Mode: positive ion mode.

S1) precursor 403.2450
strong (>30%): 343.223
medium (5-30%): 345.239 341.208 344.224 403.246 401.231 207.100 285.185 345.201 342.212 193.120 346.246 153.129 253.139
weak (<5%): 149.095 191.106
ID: Ion C22H36NaO5+, likely [M+Na]+ of C22H36O5; structure open. It comes off at 371 s.

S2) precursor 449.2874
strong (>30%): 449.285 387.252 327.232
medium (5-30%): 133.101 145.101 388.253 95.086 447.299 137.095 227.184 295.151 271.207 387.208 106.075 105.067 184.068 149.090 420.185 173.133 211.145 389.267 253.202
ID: Tentative composition C24H42NaO6+. It comes off at 370 s.

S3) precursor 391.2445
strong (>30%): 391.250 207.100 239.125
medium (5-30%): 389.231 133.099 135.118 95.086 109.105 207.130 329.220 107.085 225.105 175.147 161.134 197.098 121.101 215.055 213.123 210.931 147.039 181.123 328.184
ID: Low-mass fragments fit 121.101 C9H13+, 107.085 C8H11+, 95.086 C7H11+. Formula: undetermined. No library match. It comes off at 348 s.

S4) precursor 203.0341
strong (>30%): 147.045 [C9H7O2+ (loss of C2O2)] 203.034 [precursor]
medium (5-30%): 131.049 [C9H7O+ (loss of C2O3)] 159.043 148.048 149.136 109.102 175.041 105.071 135.118 107.086 103.055 [C8H7+ (loss of C3O4)]
ID: [M+H]+ of C11H6O4; best candidate, uncertain: Bergaptol, O=c1ccc2c(O)c3ccoc3cc2o1. Class: Coumarins and derivatives. It comes off at 377 s.
Structure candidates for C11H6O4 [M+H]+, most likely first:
  Bergaptol, O=c1ccc2c(O)c3ccoc3cc2o1 58%
  Xanthotoxol, O=c1ccc2cc3ccoc3c(O)c2o1 10%
  Isobergaptol, O=c1ccc2c(O)cc3occc3c2o1 4%
  none of these 28%

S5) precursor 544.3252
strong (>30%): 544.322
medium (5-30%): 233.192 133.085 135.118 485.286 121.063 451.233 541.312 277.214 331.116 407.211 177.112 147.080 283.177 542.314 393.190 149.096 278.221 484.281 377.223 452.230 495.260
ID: Low-mass fragments fit 149.096 C10H13O+, 133.085 C6H13O3+. Commonly read as 133.085 (polyethylene glycol unit), though other structures fit. Formula: undetermined. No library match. It comes off at 363 s.

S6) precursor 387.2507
strong (>30%): 327.229 [C20H32NaO2+ (loss of C2H4O2)] 387.249 [precursor] 385.292
medium (5-30%): 193.118 328.237 [C20H33NaO2+•] 325.213 [C20H30NaO2+ (loss of C2H6O2)] 385.236 226.048 125.098 329.235 109.103 219.103 385.174 330.251 185.133 [C14H17+] 193.090 214.172 161.126 121.104 135.115 147.123 131.087
ID: Ion C22H36NaO4+, likely [M+Na]+ of C22H36O4; structure open. It comes off at 393 s.

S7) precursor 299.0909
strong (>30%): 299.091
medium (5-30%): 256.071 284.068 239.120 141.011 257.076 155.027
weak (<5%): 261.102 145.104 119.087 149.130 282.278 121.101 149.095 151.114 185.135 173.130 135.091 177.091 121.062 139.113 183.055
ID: Composition C17H15O5+; not identified further. It comes off at 346 s.

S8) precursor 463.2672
strong (>30%): 219.099 [C11H16NaO3+] 159.077 [C9H12NaO+]
medium (5-30%): 220.102 175.109 [C10H16NaO+]
weak (<5%): 285.180 435.152
ID: Tentative composition C24H40NaO7+. This ion alone may not settle the call. It comes off at 382 s.

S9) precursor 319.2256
strong (>30%): 149.095 [C10H13O+] 121.101 [C9H13+] 131.089
medium (5-30%): 105.067 167.104 109.103 148.087 107.087 147.080 [C10H11O+] 103.051 109.067 211.151 300.200 111.045 [C6H7O2+] 119.084 151.103 173.133 199.155 245.148 175.118 153.127 [C10H17O+] 106.071
ID: Tentative composition C20H31O3+. It comes off at 388 s.

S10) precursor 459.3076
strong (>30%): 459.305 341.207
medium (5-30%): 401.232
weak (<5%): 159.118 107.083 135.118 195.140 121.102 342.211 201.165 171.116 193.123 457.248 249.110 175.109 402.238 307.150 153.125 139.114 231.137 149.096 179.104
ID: Tentative composition C26H44NaO5+. It comes off at 351 s.

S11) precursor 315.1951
strong (>30%): 187.111 [C13H15O+]
medium (5-30%): 315.197 [precursor] 227.143 [C16H19O+ (loss of C4H8O2)] 199.114 185.132 [C14H17+] 188.115 173.133 [C13H17+] 135.118 147.079 281.225 171.080 [C12H11O+] 189.127 [C13H17O+] 97.067 159.116 [C12H15+] 187.145 213.125 239.175 173.100 111.080 [C7H11O+] 215.175 171.121 189.164 [C14H21+]
ID: [M+H]+ of C20H26O3; probably CC(C)c1ccc2c(c1)C(=O)CC1C(C)(C(=O)O)CCCC21C or a near isomer. Class: Prenol lipids. It comes off at 349 s.
Structure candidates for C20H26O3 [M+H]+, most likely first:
  CC(C)c1ccc2c(c1)C(=O)CC1C(C)(C(=O)O)CCCC21C 47%
  CCc1c(C)ccc2c1C(=O)CC1C(C)(C(=O)O)CCCC21C 4%
  none of these 49%

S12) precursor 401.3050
strong (>30%): 383.296 213.163 [C16H21+] 159.118 211.148 [C16H19+] 199.148 [C15H19+] 161.133 [C12H17+] 147.116 [C11H15+] 107.086 [C8H11+] 225.163 [C17H21+] 227.143 [C16H19O+] 229.158 [C16H21O+] 119.085 [C9H11+] 185.132 [C14H17+] 227.181 145.101 [C11H13+] 133.101 [C10H13+]
medium (5-30%): 275.199 384.296 201.163 [C15H21+] 105.070 [C8H9+] 171.118 [C13H15+] 231.173
ID: Composition C26H41O3+; not identified further. Class: Steroids and steroid derivatives. It comes off at 350 s.

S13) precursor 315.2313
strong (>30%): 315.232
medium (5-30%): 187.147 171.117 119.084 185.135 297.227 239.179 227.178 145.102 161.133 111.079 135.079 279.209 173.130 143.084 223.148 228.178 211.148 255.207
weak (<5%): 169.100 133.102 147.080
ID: Composition C21H31O2+; not identified further. It comes off at 355 s.

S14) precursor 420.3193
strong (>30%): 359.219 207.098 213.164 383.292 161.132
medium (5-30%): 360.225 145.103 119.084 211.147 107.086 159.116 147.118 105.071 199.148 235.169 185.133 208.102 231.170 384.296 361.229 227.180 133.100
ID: Low-mass fragments fit 161.132 C12H17+, 159.116 C12H15+, 107.086 C8H11+. Formula: undetermined. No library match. It comes off at 351 s.

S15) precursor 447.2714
strong (>30%): 387.250 [C22H36NaO4+ (loss of C2H4O2)] 327.231 [C22H31O2+]
medium (5-30%): 328.231 388.252 419.169 437.183 193.122 [C12H17O2+] 225.109 [C10H18NaO4+] 135.114 389.229 [C21H34NaO5+ (loss of C3H6O)] 445.301 191.103 [C10H16NaO2+] 329.232 175.111 [C12H15O+] 420.167 171.115 107.086 [C8H11+]
weak (<5%): 145.099 386.228 111.086 149.131 165.092
ID: Ion C24H40NaO6+, likely [M+Na]+ of C24H40O6; structure open. It comes off at 374 s.

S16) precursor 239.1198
strong (>30%): 141.010 [C7H6ClO+ (loss of C7H14)] 155.026 [C8H8ClO+ (loss of C6H12)]
medium (5-30%): 143.007 157.024 147.079 203.144 [C14H19O+ (loss of HCl)] 105.072 161.095 119.086 [C9H11+] 156.031 183.058 [C10H12ClO+ (loss of C4H8)] 169.040 [C9H10ClO+ (loss of C5H10)] 142.012
weak (<5%): 196.065 133.099 171.038 120.059 133.063
ID: Tentative composition C14H20ClO+. It comes off at 345 s.

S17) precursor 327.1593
strong (>30%): 193.049 [C10H9O4+]
medium (5-30%): 194.050 325.146 137.062 171.013 191.035
weak (<5%): 311.308 149.060 [C9H9O2+] 310.315 105.071 121.099
ID: Ion C20H23O4+, likely [M+H]+ of C20H22O4; structure open. Class: Coumarins and derivatives. It comes off at 376 s.

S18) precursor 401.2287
strong (>30%): 343.224 [C20H32NaO3+ (loss of C2H2O2)] 207.098 [C10H16NaO3+] 341.206 401.229 [precursor] 235.129
medium (5-30%): 209.080 [C11H13O4+] 283.169 [C19H23O2+] 173.100 135.118 [C10H15+] 342.211 153.123 121.099 175.112 [C12H15O+] 133.971 107.087 147.125 344.230 215.150 154.133 203.144 139.072 [C6H12NaO2+] 161.133
ID: Composition C22H34NaO5+; not identified further. A better scan would help confirm this. It comes off at 373 s.
Structure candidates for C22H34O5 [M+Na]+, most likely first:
  CC(=O)OC1CC(C)C2CC2C2=C(C(O)OC2O)C1C(C)CCC=C(C)C 16%
  none of these 84%

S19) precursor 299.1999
strong (>30%): 145.101 [C11H13+] 299.199 [precursor] 187.112 [C13H15O+]
medium (5-30%): 157.099 284.178 169.103 136.121 197.129 241.159 [C17H21O+ (loss of C3H6O)] 211.144 130.082 146.111 251.182 159.118 [C12H15+] 121.103
weak (<5%): 129.070 [C10H9+] 255.213 238.175 196.117 121.070 171.078 185.126
ID: Tentative composition C20H27O2+. It comes off at 354 s.

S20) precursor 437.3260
strong (>30%): 383.293 147.118 [C11H15+] 213.164 [C16H21+] 159.118 161.133 [C12H17+] 211.150
medium (5-30%): 133.100 [C10H13+] 173.132 [C13H17+] 107.086 [C8H11+] 199.148 [C15H19+] 401.303 [C26H41O3+ (loss of 2 H2O)] 201.160 337.253 [C24H33O+] 185.133 [C14H17+] 384.298 227.179 [C17H23+] 145.103 231.175 [C16H23O+] 177.128 [C12H17O+] 187.147 [C14H19+] 189.126 225.162
ID: Composition C26H45O5+; not identified further. Class: Steroids and steroid derivatives. It comes off at 351 s.

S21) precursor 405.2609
strong (>30%): 405.261 [precursor]
medium (5-30%): 343.223 [C20H32NaO3+ (loss of C2H6O2)] 285.182 [C17H26NaO2+] 345.211 293.137
weak (<5%): 344.227 403.241 135.117 [C10H15+] 286.185 363.249 347.255 [C20H36NaO3+ (loss of C2H2O2)] 107.086 [C8H11+] 253.139 346.244 197.087 287.189 149.092 269.133 203.181 235.094 [C11H16NaO4+] 121.101 [C9H13+] 155.067 [C6H12NaO3+]
ID: [M+Na]+ of C22H38O5; best candidate, uncertain: misoprostol, CCCCC(C)(O)CC=CC1C(O)CC(=O)C1CCCCCCC(=O)OC. It comes off at 369 s.
Structure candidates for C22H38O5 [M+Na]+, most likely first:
  misoprostol, CCCCC(C)(O)CC=CC1C(O)CC(=O)C1CCCCCCC(=O)OC 58%
  none of these 42%

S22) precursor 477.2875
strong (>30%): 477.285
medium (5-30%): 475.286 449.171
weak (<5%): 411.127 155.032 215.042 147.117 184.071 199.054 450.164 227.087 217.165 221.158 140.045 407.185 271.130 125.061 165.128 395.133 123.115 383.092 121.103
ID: Low-mass fragments fit 147.117 C11H15+. Formula: undetermined. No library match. It comes off at 398 s.

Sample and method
Study organism: Chordata
Acquired on: maXis
Material: feces (bile acid extract)
Extract: methanol (100%)
Health: no disease reported
Animal group: amphibian
Method: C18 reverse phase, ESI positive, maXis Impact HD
Project: TEST Bile Acids
MassIVE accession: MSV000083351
